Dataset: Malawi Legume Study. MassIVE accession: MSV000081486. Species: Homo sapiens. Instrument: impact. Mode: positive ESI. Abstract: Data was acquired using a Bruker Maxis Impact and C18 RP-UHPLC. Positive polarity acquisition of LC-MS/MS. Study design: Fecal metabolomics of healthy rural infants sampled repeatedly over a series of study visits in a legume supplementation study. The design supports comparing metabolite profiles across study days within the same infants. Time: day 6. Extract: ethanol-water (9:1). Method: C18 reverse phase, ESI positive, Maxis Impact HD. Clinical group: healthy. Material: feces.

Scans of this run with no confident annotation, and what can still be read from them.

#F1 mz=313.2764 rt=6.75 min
mass=109.1030;height=100.0 C8H13+
mass=95.0862;height=88.0 C7H11+
mass=81.0712;height=59.8 C6H9+
mass=123.1188;height=48.4 C9H15+
mass=97.1022;height=44.7 C7H13+
mass=83.0871;height=37.6 C6H11+
mass=111.1179;height=33.6 C8H15+
mass=235.2434;height=22.1 C17H31+ (C2H6O3 lost)
mass=137.1341;height=20.8 C10H17+
mass=253.2549;height=19.3 C17H33O+ (C2H4O2 lost)
ID: Ion formula probably C19H37O3+. This scan alone may not settle the call. (p = 0.82)

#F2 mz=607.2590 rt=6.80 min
mass=607.2572;height=100.0 precursor
mass=547.2355;height=13.8 C33H31N4O4+ (C2H4O2 lost)
mass=447.2216;height=10.5
mass=519.2395;height=7.0
mass=474.2122;height=6.9 C32H28NO3+
mass=446.2096;height=5.0 C26H28N3O4+
mass=445.2074;height=4.9 C29H25N4O+
mass=520.2485;height=4.1
mass=579.2636;height=4.1 C34H35N4O5+ (CO lost)
mass=580.2525;height=4.0 C34H34N3O6+ (HCN lost)
ID: Ion formula probably C35H35N4O6+. (p = 0.52)

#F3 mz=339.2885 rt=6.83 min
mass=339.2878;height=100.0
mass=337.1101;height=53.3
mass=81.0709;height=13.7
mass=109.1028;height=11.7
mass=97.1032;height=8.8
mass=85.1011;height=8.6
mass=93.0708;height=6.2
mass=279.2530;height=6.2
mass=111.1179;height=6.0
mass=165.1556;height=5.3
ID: Low-mass fragments fit 111.1179 C8H15+, 109.1028 C8H13+, 93.0708 C7H9+, 85.1011 C6H13+, 81.0709 C6H9+. No confident formula. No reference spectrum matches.

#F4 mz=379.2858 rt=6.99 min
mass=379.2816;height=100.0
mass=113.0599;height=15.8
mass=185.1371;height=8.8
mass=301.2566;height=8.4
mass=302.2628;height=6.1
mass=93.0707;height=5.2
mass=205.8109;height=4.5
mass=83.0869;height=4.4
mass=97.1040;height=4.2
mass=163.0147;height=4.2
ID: Ion formula probably C21H40NaO4+. This ion alone may not settle the call.

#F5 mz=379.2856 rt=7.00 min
mass=379.2856;height=100.0 precursor
mass=113.0604;height=16.8 C6H9O2+
mass=301.2553;height=14.5 C21H33O+ (H7NaO3 lost)
mass=319.2609;height=4.5 C19H36NaO2+ (C2H4O2 lost)
mass=107.0504;height=4.3 C7H7O+
mass=81.0334;height=4.1 C5H5O+
mass=223.1767;height=4.0
mass=95.0497;height=3.8 C6H7O+
mass=283.2483;height=3.6
mass=377.3057;height=3.3
ID: C21H40NaO4+; most likely C21H40O4 as [M+Na]+. No structure assigned. This ion alone may not settle the call. (p = 0.81)

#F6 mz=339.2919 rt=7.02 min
mass=337.1068;height=100.0
mass=261.2572;height=85.7
mass=95.0871;height=77.4 C7H11+
mass=109.1022;height=63.7 C8H13+
mass=81.0704;height=56.1 C6H9+
mass=121.1028;height=55.9 C9H13+
mass=135.1173;height=50.0 C10H15+
mass=83.0862;height=49.6 C6H11+
mass=123.1185;height=44.5 C9H15+
mass=279.2746;height=44.5
ID: Ion formula C21H39O3+; adduct and structure open. (p = 0.98)

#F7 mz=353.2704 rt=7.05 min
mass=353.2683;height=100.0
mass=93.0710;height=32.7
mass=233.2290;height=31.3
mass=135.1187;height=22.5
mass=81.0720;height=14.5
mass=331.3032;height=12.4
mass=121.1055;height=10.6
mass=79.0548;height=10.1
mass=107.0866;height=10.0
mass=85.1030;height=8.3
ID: Ion formula probably C21H37O4+.

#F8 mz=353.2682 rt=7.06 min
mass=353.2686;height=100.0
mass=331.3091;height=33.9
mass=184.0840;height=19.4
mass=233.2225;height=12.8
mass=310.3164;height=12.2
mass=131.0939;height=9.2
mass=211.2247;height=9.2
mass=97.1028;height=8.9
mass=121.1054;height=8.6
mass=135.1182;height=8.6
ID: Ion formula probably C21H37O4+. This scan alone may not settle the call.

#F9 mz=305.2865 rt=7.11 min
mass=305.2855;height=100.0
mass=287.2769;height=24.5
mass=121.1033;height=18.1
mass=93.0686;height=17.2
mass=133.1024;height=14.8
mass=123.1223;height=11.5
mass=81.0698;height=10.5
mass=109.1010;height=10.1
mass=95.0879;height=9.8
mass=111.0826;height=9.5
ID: Ion formula probably C21H37O+.

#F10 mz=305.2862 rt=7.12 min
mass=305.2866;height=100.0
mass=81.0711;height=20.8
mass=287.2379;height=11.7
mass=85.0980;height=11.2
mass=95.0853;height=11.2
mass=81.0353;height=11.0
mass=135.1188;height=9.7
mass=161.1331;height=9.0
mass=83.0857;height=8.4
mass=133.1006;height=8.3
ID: Ion formula probably C21H37O+.

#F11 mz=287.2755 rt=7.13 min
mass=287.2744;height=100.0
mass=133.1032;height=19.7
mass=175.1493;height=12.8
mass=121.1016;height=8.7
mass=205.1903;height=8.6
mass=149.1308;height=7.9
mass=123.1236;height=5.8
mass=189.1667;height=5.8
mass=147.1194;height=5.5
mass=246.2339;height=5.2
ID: Ion formula probably C21H35+.

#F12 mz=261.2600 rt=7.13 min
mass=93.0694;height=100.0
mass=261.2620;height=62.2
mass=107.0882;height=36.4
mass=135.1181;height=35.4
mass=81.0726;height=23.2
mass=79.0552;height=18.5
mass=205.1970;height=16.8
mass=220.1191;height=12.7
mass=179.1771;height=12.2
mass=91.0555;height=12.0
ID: Losses from the precursor: C4H8 to 205.1970. Low-mass fragments fit 135.1181 C10H15+, 91.0555 C7H7+, 79.0552 C6H7+. No confident formula. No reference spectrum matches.

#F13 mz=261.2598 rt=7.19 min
mass=261.2591;height=100.0 precursor
mass=135.1175;height=33.8 C10H15+
mass=93.0710;height=31.8 C7H9+
mass=149.1338;height=30.8 C11H17+
mass=121.1013;height=28.0 C9H13+
mass=107.0846;height=24.1
mass=95.0850;height=13.0 C7H11+
mass=122.1113;height=13.0
mass=207.1334;height=12.4
mass=79.0537;height=12.2 C6H7+
ID: Ion formula probably C19H33+. (p = 0.89)

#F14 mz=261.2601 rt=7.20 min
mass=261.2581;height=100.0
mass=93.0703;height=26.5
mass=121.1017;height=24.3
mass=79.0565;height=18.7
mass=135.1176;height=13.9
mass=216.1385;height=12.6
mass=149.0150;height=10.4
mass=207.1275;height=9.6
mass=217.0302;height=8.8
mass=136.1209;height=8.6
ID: Low-mass fragments fit 135.1176 C10H15+, 121.1017 C9H13+, 93.0703 C7H9+. No confident formula. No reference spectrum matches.

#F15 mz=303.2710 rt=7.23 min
mass=303.2699;height=100.0 precursor
mass=81.0347;height=26.1 C5H5O+
mass=83.0848;height=17.2 C6H11+
mass=285.2620;height=16.1
mass=95.0851;height=15.9 C7H11+
mass=109.1021;height=15.0 C8H13+
mass=135.1183;height=14.5 C10H15+
mass=97.1030;height=12.8 C7H13+
mass=133.1015;height=11.9 C10H13+
mass=81.0716;height=11.6 C6H9+
ID: Ion formula probably C21H35O+. (p = 0.55)
